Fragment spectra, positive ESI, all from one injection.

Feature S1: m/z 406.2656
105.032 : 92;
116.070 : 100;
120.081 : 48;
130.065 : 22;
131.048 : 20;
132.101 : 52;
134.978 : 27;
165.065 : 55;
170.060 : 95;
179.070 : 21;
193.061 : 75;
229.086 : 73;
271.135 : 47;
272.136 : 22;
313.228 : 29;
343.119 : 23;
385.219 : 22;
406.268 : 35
By mass alone: 116.070 C5H10NO2+. No formula scored well. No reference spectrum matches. Elutes at 375 s.

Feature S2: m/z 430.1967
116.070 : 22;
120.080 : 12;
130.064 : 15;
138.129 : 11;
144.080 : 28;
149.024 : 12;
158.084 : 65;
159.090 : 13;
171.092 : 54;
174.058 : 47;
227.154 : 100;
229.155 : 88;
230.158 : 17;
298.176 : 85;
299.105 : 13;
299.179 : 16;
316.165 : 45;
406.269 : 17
By mass alone: 138.129 C9H16N+, 116.070 C5H10NO2+. No formula scored well. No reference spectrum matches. Elutes at 378 s.

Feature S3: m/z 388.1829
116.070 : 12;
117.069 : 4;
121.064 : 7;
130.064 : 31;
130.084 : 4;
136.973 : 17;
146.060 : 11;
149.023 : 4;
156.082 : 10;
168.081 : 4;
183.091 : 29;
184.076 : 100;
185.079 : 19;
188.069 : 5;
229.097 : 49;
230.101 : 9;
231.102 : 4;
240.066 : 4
Formula candidates: C20H26N3O5+ (94% of fragment height). The first would be C20H25N3O5 as [M+H]+. Assuming C20H26N3O5+: main product ions: 188.069 C11H10NO2+, 184.076 C12H10NO+, 183.091 C12H11N2+, 156.082 C11H10N+, 146.060 C9H8NO+, 130.084 C6H12NO2+, 130.064 C9H8N+, 121.064 C8H9O+, 117.069 C9H9+, 116.070 C5H10NO2+. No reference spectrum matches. Elutes at 381 s.

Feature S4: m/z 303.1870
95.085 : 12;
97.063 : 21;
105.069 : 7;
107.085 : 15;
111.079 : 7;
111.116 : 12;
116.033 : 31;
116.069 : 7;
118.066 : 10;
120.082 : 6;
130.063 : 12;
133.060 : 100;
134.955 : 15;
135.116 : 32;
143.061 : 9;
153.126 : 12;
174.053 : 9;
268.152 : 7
C14H27N2O5+; most likely C14H26N2O5 as [M+H]+. No structure assigned. A better scan would help confirm this. Elutes at 386 s.
Peak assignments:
95.085 = C7H11+
97.063 = C6H9O+
105.069 = C8H9+
107.085 = C8H11+
111.079 = C7H11O+
111.116 = C8H15+
116.033 = C4H6NO3+
116.069 = C5H10NO2+
118.066 = C8H8N+
130.063 = C9H8N+
133.060 = C4H9N2O3+
135.116 = C10H15+
143.061 = C9H7N2+
153.126 = C10H17O+
268.152 = C14H22NO4+ (H2O + NH3 lost)

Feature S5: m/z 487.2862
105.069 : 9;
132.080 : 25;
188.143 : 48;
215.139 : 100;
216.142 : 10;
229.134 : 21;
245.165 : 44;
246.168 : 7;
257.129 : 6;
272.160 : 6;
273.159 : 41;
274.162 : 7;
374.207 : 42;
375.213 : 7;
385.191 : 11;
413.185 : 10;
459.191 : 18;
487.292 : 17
C26H39N4O5+; most likely C26H38N4O5 as [M+H]+. No structure assigned. Elutes at 390 s.
Peak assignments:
105.069 = C8H9+
132.080 = C9H10N+
188.143 = C13H18N+
215.139 = C10H19N2O3+
229.134 = C14H17N2O+
245.165 = C15H21N2O+
273.159 = C16H21N2O2+
487.292 = C26H39N4O5+ precursor

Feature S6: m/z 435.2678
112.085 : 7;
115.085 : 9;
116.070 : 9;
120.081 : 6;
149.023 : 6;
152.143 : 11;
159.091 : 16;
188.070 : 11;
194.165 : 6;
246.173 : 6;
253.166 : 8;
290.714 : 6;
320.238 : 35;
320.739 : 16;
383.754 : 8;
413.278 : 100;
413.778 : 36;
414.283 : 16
By mass alone: 152.143 C10H18N+, 116.070 C5H10NO2+, 115.085 C5H11N2O+. No formula scored well. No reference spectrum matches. Elutes at 392 s.

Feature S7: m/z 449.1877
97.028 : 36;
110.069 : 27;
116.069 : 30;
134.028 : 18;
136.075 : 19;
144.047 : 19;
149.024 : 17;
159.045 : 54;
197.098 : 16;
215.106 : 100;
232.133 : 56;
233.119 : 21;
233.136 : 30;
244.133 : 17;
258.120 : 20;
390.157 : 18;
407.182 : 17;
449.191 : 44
Tentative composition C22H29N2O8+. A better scan would help confirm this. Elutes at 393 s.
Structure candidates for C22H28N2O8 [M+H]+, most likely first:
CC(=O)NC1CC(=O)OC1C(O)C(=O)NC(CC(C)C)C1Cc2cccc(O)c2C(=O)O1 24%
not listed 76%
Peak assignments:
97.028 = C5H5O2+
116.069 = C5H10NO2+
136.075 = C8H10NO+
149.024 = C8H5O3+
159.045 = C10H7O2+
215.106 = C14H15O2+
232.133 = C14H18NO2+
233.136 = C11H21O5+
244.133 = C15H18NO2+
407.182 = C20H27N2O7+ (C2H2O lost)
449.191 = C22H29N2O8+ precursor

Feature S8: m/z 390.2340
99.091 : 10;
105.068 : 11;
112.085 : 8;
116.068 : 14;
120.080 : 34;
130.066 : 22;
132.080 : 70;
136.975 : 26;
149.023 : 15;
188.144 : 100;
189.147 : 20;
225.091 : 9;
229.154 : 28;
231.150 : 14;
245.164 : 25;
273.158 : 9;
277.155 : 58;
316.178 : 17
Tentative composition C21H32N3O4+. Elutes at 396 s.
Peak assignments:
99.091 = C5H11N2+
105.068 = C8H9+
112.085 = C5H10N3+
116.068 = C5H10NO2+
130.066 = C9H8N+
132.080 = C9H10N+
149.023 = C8H5O3+
188.144 = C13H18N+
229.154 = C11H21N2O3+
231.150 = C14H19N2O+
245.164 = C15H21N2O+
273.158 = C16H21N2O2+

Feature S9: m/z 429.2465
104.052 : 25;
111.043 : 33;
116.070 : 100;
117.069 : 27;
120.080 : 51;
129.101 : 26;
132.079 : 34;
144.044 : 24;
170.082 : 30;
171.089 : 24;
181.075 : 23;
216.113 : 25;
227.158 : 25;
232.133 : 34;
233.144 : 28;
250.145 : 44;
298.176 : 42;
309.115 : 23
C23H33N4O4+; most likely C23H32N4O4 as [M+H]+. No structure assigned. A better scan would help confirm this. Elutes at 398 s.
Peak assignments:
111.043 = C6H7O2+
116.070 = C5H10NO2+
117.069 = C9H9+
129.101 = C6H13N2O+
132.079 = C9H10N+
144.044 = C9H6NO+
170.082 = C8H12NO3+
171.089 = C11H11N2+
181.075 = C12H9N2+
232.133 = C14H18NO2+

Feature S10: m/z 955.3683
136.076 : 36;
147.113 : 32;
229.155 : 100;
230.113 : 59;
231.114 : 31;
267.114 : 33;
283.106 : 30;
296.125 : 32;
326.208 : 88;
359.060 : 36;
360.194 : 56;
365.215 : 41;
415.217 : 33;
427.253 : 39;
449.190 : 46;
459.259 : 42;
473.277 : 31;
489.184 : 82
Tentative composition C44H60N4NaO18+. Another ion of the same compound would help confirm this. Elutes at 399 s.
Peak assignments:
136.076 = C8H10NO+

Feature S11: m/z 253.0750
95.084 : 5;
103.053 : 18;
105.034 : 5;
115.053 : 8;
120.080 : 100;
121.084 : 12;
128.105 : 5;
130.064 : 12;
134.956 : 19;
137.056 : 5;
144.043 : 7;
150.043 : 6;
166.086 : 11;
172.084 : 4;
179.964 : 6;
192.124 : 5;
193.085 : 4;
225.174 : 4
Formula candidates: C10H13N4O2S+ (75% of fragment height). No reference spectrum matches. Elutes at 399 s.

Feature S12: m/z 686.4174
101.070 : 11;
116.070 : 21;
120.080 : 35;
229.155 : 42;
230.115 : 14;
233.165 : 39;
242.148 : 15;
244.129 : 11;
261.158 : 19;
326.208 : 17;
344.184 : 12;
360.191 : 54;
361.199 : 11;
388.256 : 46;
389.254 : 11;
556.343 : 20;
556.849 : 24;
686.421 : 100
By mass alone: 116.070 C5H10NO2+, 101.070 C4H9N2O+. No formula scored well. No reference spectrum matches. Elutes at 401 s.

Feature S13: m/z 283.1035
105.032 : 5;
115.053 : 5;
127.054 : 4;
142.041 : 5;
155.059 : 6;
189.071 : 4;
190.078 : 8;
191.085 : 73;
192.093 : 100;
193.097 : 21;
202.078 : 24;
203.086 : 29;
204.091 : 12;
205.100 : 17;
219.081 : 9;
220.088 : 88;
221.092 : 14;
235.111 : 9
Likely calcium adduct ion: CaC13H23O2S+. Elutes at 403 s.

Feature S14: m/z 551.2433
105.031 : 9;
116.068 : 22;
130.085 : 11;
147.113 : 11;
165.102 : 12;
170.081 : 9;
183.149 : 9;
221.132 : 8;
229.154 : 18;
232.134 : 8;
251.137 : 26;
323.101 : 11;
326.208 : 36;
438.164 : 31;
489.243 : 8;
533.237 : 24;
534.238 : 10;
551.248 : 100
Precursor loses H2O to 533.237. By mass alone: 116.068 C5H10NO2+. Formula candidates: C29H35N4O7+ (100% of fragment height). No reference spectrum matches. Elutes at 404 s.

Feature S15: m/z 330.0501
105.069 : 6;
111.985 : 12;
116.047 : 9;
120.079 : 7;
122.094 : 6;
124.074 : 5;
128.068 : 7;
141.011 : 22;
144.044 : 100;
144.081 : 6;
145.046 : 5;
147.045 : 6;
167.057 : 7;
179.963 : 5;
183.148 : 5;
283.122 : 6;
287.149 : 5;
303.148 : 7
[M+H]+ of C15H11N3O4S, probably Indolokine A3, O=C(O)CNC(=O)c1csc(C(=O)c2c[nH]c3ccccc23)n1. Likely class: Carboxylic acids and derivatives. A better scan would help confirm this. Elutes at 404 s.
Structure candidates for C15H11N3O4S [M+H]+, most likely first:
Indolokine A3, O=C(O)CNC(=O)c1csc(C(=O)c2c[nH]c3ccccc23)n1 70%
not listed 30%
Peak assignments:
111.985 = C4H2NOS+
116.047 = C8H6N+ from *c1c[nH]c2ccccc12
141.011 = C5H5N2OS+
144.044 = C9H6NO+ from *C(=O)c1c[nH]c2ccccc12

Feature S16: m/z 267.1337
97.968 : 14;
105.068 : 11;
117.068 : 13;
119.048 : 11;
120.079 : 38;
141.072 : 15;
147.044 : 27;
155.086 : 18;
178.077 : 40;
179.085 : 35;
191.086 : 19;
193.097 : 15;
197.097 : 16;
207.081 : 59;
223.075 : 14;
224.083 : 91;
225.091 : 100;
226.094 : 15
Likely calcium adduct ion: CaC9H25NO5+. Elutes at 405 s.

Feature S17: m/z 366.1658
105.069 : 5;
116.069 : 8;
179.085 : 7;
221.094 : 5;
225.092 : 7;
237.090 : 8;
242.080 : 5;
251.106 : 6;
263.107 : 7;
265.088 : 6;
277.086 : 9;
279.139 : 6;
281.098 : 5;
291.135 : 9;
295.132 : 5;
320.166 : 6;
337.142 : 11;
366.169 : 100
Tentative composition C22H24NO4+. A better scan would help confirm this. Elutes at 406 s.
Peak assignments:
105.069 = C8H9+
116.069 = C5H10NO2+
179.085 = C14H11+
221.094 = C16H13O+
237.090 = C16H13O2+
242.080 = C14H12NO3+
251.106 = C17H15O2+
263.107 = C18H15O2+
277.086 = C18H13O3+ (C4H11NO lost)
279.139 = C19H19O2+ (C3H5NO2 lost)
291.135 = C20H19O2+ (C2H5NO2 lost)
295.132 = C19H19O3+ (C3H5NO lost)
320.166 = C21H22NO2+ (CH2O2 lost)
337.142 = C21H21O4+ (CH3N lost)
366.169 = C22H24NO4+ precursor

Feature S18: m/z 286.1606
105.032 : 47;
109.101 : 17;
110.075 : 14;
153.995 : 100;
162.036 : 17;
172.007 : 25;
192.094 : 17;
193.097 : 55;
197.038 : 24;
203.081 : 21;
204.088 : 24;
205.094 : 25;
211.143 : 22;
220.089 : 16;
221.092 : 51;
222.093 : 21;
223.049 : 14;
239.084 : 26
Tentative composition C14H24NO5+. A better scan would help confirm this. Much of the strong signal is not assigned to this ion. Elutes at 408 s.

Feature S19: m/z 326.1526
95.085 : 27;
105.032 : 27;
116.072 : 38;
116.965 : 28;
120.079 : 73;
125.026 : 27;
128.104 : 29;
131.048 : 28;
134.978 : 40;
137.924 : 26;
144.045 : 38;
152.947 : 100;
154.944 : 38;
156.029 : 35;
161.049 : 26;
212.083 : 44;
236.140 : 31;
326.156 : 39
Tentative composition C14H25NNaO6+. Another ion of the same compound would help confirm this. Elutes at 409 s.

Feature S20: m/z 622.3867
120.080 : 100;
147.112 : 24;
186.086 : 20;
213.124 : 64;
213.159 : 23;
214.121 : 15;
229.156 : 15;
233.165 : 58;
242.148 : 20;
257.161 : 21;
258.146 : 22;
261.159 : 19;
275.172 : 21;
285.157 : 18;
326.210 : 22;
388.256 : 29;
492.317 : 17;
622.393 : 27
No formula scored well. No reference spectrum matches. Elutes at 410 s.

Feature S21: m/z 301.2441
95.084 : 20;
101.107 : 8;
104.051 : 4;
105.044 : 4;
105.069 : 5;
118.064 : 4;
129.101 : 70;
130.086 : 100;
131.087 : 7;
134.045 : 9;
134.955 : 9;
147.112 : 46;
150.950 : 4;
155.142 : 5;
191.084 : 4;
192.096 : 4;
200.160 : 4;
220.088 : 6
C16H33N2O3+; most likely C16H32N2O3 as [M+H]+. No structure assigned. A better scan would help confirm this. Elutes at 412 s.
Structure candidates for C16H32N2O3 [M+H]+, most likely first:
Lys-C10:0, CCCCCCCCCC(=O)NC(CCCCN)C(=O)O 29%
not listed 71%
Peak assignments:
95.084 = C7H11+
101.107 = C5H13N2+
104.051 = C7H6N+
105.044 = C6H5N2+
105.069 = C8H9+
129.101 = C6H13N2O+
130.086 = C6H12NO2+
147.112 = C6H15N2O2+
155.142 = C10H19O+

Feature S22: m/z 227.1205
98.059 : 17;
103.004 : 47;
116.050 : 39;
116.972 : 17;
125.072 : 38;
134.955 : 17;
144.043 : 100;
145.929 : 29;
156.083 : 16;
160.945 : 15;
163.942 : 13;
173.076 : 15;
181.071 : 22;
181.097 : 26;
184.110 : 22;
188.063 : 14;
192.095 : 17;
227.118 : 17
No formula scored well. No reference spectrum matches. Elutes at 414 s.

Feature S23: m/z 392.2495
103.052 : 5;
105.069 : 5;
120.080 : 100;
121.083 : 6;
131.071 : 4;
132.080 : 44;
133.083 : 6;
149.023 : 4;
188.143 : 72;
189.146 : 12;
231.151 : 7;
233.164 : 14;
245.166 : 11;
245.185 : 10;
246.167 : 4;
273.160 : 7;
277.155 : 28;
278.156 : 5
Tentatively Phe-Leu-Ile, CCC(C)C(NC(=O)C(CC(C)C)NC(=O)C(N)Cc1ccccc1)C(=O)O or a related isomer (C21H33N3O4, [M+H]+). Likely class: Polypeptides. Elutes at 414 s.
Structure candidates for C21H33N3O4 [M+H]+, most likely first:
Phe-Leu-Ile, CCC(C)C(NC(=O)C(CC(C)C)NC(=O)C(N)Cc1ccccc1)C(=O)O 6%
Phe-Leu-Leu, CC(C)CC(NC(=O)C(CC(C)C)NC(=O)C(N)Cc1ccccc1)C(=O)O 4%
Phe-Ile-Ile, CCC(C)C(NC(=O)C(NC(=O)C(N)Cc1ccccc1)C(C)CC)C(=O)O 4%
not listed 86%
Peak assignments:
103.052 = C8H7+
105.069 = C8H9+
132.080 = C9H10N+
149.023 = C8H5O3+
188.143 = C13H18N+
233.164 = C14H21N2O+
245.166 = C15H21N2O+
245.185 = C12H25N2O3+
273.160 = C16H21N2O2+

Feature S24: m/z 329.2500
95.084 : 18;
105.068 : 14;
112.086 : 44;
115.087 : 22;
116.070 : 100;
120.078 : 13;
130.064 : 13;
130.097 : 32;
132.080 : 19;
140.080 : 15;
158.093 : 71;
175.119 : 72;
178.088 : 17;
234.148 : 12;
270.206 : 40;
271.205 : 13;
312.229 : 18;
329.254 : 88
C16H33N4O3+; most likely C16H32N4O3 as [M+H]+. No structure assigned. Likely class: Carboxylic acids and derivatives. Elutes at 419 s.
Peak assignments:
95.084 = C7H11+
105.068 = C8H9+
112.086 = C5H10N3+
115.087 = C5H11N2O+
116.070 = C5H10NO2+
130.064 = C9H8N+
130.097 = C5H12N3O+
132.080 = C9H10N+
140.080 = C6H10N3O+
175.119 = C6H15N4O2+
270.206 = C15H28NO3+ (CH5N3 lost)
312.229 = C16H30N3O3+ (NH3 lost)
329.254 = C16H33N4O3+ precursor

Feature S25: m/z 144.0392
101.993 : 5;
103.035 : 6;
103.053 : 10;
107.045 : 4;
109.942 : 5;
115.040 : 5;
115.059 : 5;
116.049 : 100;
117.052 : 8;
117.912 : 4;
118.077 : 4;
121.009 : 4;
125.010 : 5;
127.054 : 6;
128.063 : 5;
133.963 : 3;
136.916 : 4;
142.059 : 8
No formula scored well. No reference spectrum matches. Elutes at 420 s.

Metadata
Organism: Photorhabdus or Xenorhabdus
Acquired on: impact
Preparation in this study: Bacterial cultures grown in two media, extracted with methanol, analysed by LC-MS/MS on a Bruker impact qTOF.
Run details: extract: methanol; method: Bruker impact qTOF LC-MS/MS; material: bacterial culture extract
Data set: PhotoXeno Thai screen
